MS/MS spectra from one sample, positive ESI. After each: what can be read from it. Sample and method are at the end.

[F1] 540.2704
s (>50%):
233.1893 [C16H25O+]
m (15-50%):
179.0477 [C5H11N2O3S+]; 234.1938
w (<15%):
130.0471; 162.0212 [C5H8NO3S+]; 233.0563 [C11H9N2O4+]; 308.0909 [C10H18N3O6S+]
Annotation: Ion formula probably C26H42N3O7S+. Class: Carboxylic acids and derivatives. Retention 383 s.

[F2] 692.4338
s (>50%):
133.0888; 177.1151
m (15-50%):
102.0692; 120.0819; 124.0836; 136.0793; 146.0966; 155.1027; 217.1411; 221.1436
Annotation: Small ions: 146.0966 C10H12N+. Retention 314 s.

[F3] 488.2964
s (>50%):
488.2975 [C26H43NNaO6+ (precursor)]
w (<15%):
319.2405; 337.2507; 338.2545; 412.2839; 413.2673; 414.2716; 470.2860 [C26H41NNaO5+ (loss of H2O)]; 471.2893; 486.2497
Annotation: [M+Na]+ of C26H43NO6; best candidate, uncertain: glycocholic acid, CC(CCC(=O)NCC(=O)O)C1CCC2C3C(O)CC4CC(O)CCC4(C)C3CC(O)C12C. Class: Steroids and steroid derivatives. Retention 374 s.
Chance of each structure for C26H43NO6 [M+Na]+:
- glycocholic acid, CC(CCC(=O)NCC(=O)O)C1CCC2C3C(O)CC4CC(O)CCC4(C)C3CC(O)C12C (0.61)
- CC(CCC(=O)NCC(=O)O)C1CCC2C3(O)CCC4CC(O)CCC4(C)C3CC(O)C12C (0.04)
- other (0.35)

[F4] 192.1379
s (>50%):
119.0488 [C8H7O+ (loss of C4H11N)]
m (15-50%):
91.0533 [C7H7+ (loss of C5H11NO)]; 120.0511; 192.1385 [C12H18NO+ (precursor)]
w (<15%):
92.0563; 107.0599; 118.0660; 119.0848 [C9H11+ (loss of C3H7NO)]; 135.0436
Annotation: Composition C12H18NO+; not identified further. Class: Benzene and substituted derivatives. This scan alone may not settle the call. Retention 358 s.

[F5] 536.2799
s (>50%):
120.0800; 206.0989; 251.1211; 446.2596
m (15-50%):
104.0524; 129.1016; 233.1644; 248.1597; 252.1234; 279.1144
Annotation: Small ions: 120.0800 C8H10N+. Possible markers: 120.0800 (phenylalanine immonium). Retention 281 s.

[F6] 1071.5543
s (>50%):
129.1005; 446.2585; 1071.5546 [C51H79N10O13S+ (precursor)]
m (15-50%):
169.0966; 171.1292; 227.1022; 231.1495 [C14H19N2O+]; 430.1864; 447.2545; 547.2746
Annotation: C51H79N10O13S+; most likely C51H78N10O13S as [M+H]+. No structure assigned. This scan alone may not settle the call. Retention 282 s.

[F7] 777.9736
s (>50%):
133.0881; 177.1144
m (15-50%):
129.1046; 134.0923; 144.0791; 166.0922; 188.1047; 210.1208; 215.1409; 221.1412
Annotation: Unknown. Retention 322 s.

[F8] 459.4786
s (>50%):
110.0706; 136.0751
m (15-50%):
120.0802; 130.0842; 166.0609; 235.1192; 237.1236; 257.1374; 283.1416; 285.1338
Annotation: Small ions: 120.0802 C8H10N+, 110.0706 C5H8N3+. Possible markers: 120.0802 (phenylalanine immonium), 110.0706 (histidine immonium). Retention 249 s.

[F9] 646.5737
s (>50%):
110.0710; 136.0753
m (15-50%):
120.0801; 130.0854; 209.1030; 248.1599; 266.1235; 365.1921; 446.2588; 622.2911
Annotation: Small ions: 120.0801 C8H10N+. Possible markers: 120.0801 (phenylalanine immonium). Retention 329 s.

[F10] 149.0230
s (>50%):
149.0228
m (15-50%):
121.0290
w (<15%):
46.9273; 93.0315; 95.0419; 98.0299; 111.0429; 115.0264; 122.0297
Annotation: Composition C8H5O3+; not identified further. This scan alone may not settle the call. Retention 403 s.

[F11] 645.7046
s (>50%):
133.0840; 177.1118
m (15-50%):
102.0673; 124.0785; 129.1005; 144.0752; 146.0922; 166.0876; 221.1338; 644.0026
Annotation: No confident match or formula. Retention 340 s.

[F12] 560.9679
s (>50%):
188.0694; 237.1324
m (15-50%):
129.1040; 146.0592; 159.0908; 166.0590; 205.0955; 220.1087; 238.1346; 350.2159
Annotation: Small ions: 159.0908 C10H11N2+. Possible markers: 159.0908 (tryptophan immonium). Retention 275 s.

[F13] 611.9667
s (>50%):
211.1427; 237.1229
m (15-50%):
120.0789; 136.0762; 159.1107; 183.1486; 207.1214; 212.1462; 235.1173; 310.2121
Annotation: Small ions: 136.0762 C8H10NO+. Possible markers: 136.0762 (tyrosine immonium). Retention 250 s.

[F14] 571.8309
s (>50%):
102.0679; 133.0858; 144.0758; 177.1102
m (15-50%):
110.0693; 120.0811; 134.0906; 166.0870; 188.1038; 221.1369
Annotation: Small ions: 166.0870 C9H12NO2+, 144.0758 C5H10N3O2+, 120.0811 C8H10N+. Possible markers: 120.0811 (phenylalanine immonium). Retention 297 s.

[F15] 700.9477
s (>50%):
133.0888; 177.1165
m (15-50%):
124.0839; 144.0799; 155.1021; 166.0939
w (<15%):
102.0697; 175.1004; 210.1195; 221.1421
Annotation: Small ions: 144.0799 C10H10N+. Retention 314 s.

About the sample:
Sample origin: Homo sapiens
MS platform: maXis
Study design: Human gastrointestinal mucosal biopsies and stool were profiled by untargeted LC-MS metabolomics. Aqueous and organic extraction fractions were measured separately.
Method: aqueous extract, maXis
Material: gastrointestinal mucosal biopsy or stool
Project: Human dataset
